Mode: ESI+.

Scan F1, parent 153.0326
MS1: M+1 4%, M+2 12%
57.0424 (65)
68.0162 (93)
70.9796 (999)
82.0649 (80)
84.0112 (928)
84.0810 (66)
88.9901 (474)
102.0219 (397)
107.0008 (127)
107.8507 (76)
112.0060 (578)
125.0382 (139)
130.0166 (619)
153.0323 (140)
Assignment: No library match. Formula: undetermined. Neutral losses: CO to 125.0382. RT 16.7 min. CE 50.

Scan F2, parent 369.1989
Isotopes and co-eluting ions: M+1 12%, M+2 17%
70.0653 (789) = C4H8N+
93.9699 (550)
110.0713 (999) = C5H8N3+
122.0704 (534) = C6H8N3+
Assignment: Tentatively NC(N)=NCCCC(NC(=O)CNC(=O)C(N)Cc1cnc[nH]1)C(=O)O or a related isomer (C14H24N8O4, [M+H]+). (p = 0.51). RT 16.6 min. CE 50.
Structure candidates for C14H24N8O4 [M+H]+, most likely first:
  NCC(=O)NC(Cc1cnc[nH]1)C(=O)NC(CCCN=C(N)N)C(=O)O, p=0.30
  NC(N)=NCCCC(NC(=O)CNC(=O)C(N)Cc1cnc[nH]1)C(=O)O, p=0.10
  NC(N)=NCCCC(N)C(=O)NC(Cc1cnc[nH]1)C(=O)NCC(=O)O, p=0.05
  NC(N)=NCCCC(NC(=O)C(N)Cc1cnc[nH]1)C(=O)NCC(=O)O, p=0.05
  NC(N)=NCCCC(N)C(=O)NCC(=O)NC(Cc1cnc[nH]1)C(=O)O, p=0.05
  not listed, p=0.45

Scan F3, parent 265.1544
70.0649 (97) = C4H8N+
72.0807 (378) = C4H10N+
84.0806 (999) = C5H10N+
94.0654 (92) = C6H8N+
110.0961 (142) = C7H12N+
112.1119 (411) = C7H14N+
118.9287 (78)
120.0808 (757) = C8H10N+
129.1389 (243) = C7H17N2+
191.1546 (230) = C12H19N2+ (loss of C2H2O3)
Assignment: Likely formula C14H20N2O3 ([M+H]+, ion C14H21N2O3+). Class: Carboxylic acids and derivatives. (p = 0.77) The spectrum may be mixed. RT 16.6 min. CE 50.

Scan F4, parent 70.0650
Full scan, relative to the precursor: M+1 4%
41.0385 (6) = C3H5+ (loss of CH3N)
43.0542 (13) = C3H7+ (loss of HCN)
68.0494 (10)
70.0651 (999) = C4H8N+ (precursor)
Assignment: Ion formula C4H8N+; adduct and structure open. (p = 0.99). RT 16.6 min. CE 50.

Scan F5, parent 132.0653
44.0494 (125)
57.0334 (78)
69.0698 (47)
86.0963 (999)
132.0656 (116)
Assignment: Ion formula C5H10NO3+; adduct and structure open. Some main peaks are unassigned, so the spectrum may be mixed. The spectrum may be mixed. RT 16.6 min. CE 50.

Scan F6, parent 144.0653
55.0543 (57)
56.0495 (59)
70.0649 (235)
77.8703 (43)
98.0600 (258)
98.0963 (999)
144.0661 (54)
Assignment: Likely formula C6H9NO3 ([M+H]+, ion C6H10NO3+). Some main peaks are unassigned, so the spectrum may be mixed. The spectrum may be mixed. RT 16.6 min. CE 50.

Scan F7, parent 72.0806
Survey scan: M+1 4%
55.0541 (842) = C4H7+ (loss of NH3)
57.0572 (124)
72.0807 (999) = C4H10N+ (precursor)
Assignment: Ion formula C4H10N+; adduct and structure open. Possibly formed in the source. (p = 1.00). RT 16.6 min. CE 50.

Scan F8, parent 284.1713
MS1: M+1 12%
83.0602 (81) = C4H7N2+
84.0806 (91) = C5H10N+
93.0446 (60) = C5H5N2+
110.0711 (999) = C5H8N3+
129.1022 (44) = C6H13N2O+
156.0767 (76) = C6H10N3O2+
Assignment: Tentatively Histidinyl-Lysine, NCCCCC(NC(=O)C(N)Cc1c[nH]cn1)C(=O)O or a related isomer (C12H21N5O3, [M+H]+). Class: Carboxylic acids and derivatives. (p = 0.51). RT 16.6 min. CE 50.
Structure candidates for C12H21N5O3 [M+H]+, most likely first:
  Histidinyl-Lysine, NCCCCC(NC(=O)C(N)Cc1c[nH]cn1)C(=O)O, p=0.33
  lysylhistidine, NCCCCC(N)C(=O)NC(Cc1cnc[nH]1)C(=O)O, p=0.14
  not listed, p=0.53

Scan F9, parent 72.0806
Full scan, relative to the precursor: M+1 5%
55.0541 (880) = C4H7+ (loss of NH3)
57.0572 (124)
72.0807 (999) = C4H10N+ (precursor)
Assignment: Ion formula C4H10N+; adduct and structure open. Possibly formed in the source. (p = 1.00). RT 16.6 min. CE 50.

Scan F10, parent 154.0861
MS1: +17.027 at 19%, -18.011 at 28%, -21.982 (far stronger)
62.1734 (180)
74.7000 (188)
87.5044 (208)
108.0809 (659) = C7H10N+ (loss of CH2O2)
154.0854 (999) = C8H12NO2+ (precursor)
Assignment: Likely formula C8H11NO2 ([M+H]+, ion C8H12NO2+). A better scan would help confirm this. (p = 0.81). RT 16.6 min. CE 50.

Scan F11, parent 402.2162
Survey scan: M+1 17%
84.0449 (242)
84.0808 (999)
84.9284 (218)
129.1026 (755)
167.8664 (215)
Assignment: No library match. Formula: undetermined. By mass alone: 129.1026 C6H13N2O+, 84.0808 C5H10N+. Commonly read as 84.0808 (lysine or pipecolate immonium), though other structures fit. RT 16.6 min. CE 50.

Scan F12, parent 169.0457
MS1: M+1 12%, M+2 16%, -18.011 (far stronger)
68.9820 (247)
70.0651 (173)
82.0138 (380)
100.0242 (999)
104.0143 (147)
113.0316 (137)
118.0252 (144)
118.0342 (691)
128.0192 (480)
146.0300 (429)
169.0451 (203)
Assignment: Reads as magnesium adduct ion (MgC5H9N2O3+). (p = 0.91). RT 16.7 min. CE 50.

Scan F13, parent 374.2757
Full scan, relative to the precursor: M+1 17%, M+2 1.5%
72.0807 (79) = C4H10N+
84.0807 (999) = C5H10N+
129.1022 (569) = C6H13N2O+
130.0861 (98) = C6H12NO2+
147.1126 (140) = C6H15N2O2+
183.1492 (57) = C10H19N2O+
246.1813 (81) = C11H24N3O3+
374.2755 (73) = C17H36N5O4+ (precursor)
Assignment: Tentatively lysylvalyllysine, CC(C)C(NC(=O)C(N)CCCCN)C(=O)NC(CCCCN)C(=O)O or a related isomer (C17H35N5O4, [M+H]+). Class: Polypeptides. (p = 0.52). RT 16.6 min. CE 50.
Structure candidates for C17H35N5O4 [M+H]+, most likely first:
  lysylvalyllysine, CC(C)C(NC(=O)C(N)CCCCN)C(=O)NC(CCCCN)C(=O)O, p=0.52
  not listed, p=0.48

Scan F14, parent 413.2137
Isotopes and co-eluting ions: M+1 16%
70.0653 (52) = C4H8N+
83.0603 (103) = C4H7N2+
84.0807 (338) = C5H10N+
93.0447 (66) = C5H5N2+
110.0712 (999) = C5H8N3+
129.1022 (124) = C6H13N2O+
156.0766 (44) = C6H10N3O2+
276.1633 (56)
Assignment: Tentatively NCCCCC(NC(=O)C(N)Cc1cnc[nH]1)C(=O)NC(CCC(=O)O)C(=O)O or a related isomer (C17H28N6O6, [M+H]+). Class: Polypeptides. (p = 0.59). RT 16.6 min. CE 50.
Structure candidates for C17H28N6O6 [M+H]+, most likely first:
  NCCCCC(NC(=O)C(N)Cc1cnc[nH]1)C(=O)NC(CCC(=O)O)C(=O)O, p=0.59
  not listed, p=0.41

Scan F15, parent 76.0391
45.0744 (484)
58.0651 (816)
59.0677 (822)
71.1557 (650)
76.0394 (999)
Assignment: Tentative composition C2H6NO2+. Some main peaks are unassigned, so the spectrum may be mixed. RT 16.6 min. CE 50.

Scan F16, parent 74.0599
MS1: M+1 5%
46.0652 (55) = C2H8N+ (loss of CO)
56.0494 (968) = C3H6N+ (loss of H2O)
57.0333 (480) = C3H5O+ (loss of NH3)
74.0599 (999) = C3H8NO+ (precursor)
Assignment: Likely formula C3H7NO ([M+H]+, ion C3H8NO+). (p = 0.89). RT 16.6 min. CE 50.
Structure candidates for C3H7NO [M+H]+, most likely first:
  Aminoacetone, CC(=O)CN, p=0.39
  Propanamide, CCC(N)=O, p=0.09
  2-aminoprop-2-en-1-ol, C=C(N)CO, p=0.03
  not listed, p=0.49

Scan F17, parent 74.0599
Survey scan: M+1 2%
46.0651 (94) = C2H8N+ (loss of CO)
56.0494 (951) = C3H6N+ (loss of H2O)
57.0334 (451) = C3H5O+ (loss of NH3)
74.0599 (999) = C3H8NO+ (precursor)
Assignment: Likely formula C3H7NO ([M+H]+, ion C3H8NO+). (p = 0.89). RT 16.6 min. CE 50.
Structure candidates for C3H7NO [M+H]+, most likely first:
  Aminoacetone, CC(=O)CN, p=0.39
  Propanamide, CCC(N)=O, p=0.09
  2-aminoprop-2-en-1-ol, C=C(N)CO, p=0.03
  not listed, p=0.49

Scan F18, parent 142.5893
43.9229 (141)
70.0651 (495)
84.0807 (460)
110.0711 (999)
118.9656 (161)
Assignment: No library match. Formula: undetermined. RT 16.6 min. CE 50.

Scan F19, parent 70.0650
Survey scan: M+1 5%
41.0385 (7) = C3H5+ (loss of CH3N)
43.0542 (12) = C3H7+ (loss of HCN)
68.0494 (8)
70.0650 (999) = C4H8N+ (precursor)
Assignment: Ion formula C4H8N+; adduct and structure open. (p = 0.99). RT 16.7 min. CE 50.

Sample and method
Species: Escherichia coli
Acquired on: Thermo Orbitrap Exploris 240
This injection: time: 2 h; strain: clinical isolate; material: culture supernatant; dose: 4x MIC
Title: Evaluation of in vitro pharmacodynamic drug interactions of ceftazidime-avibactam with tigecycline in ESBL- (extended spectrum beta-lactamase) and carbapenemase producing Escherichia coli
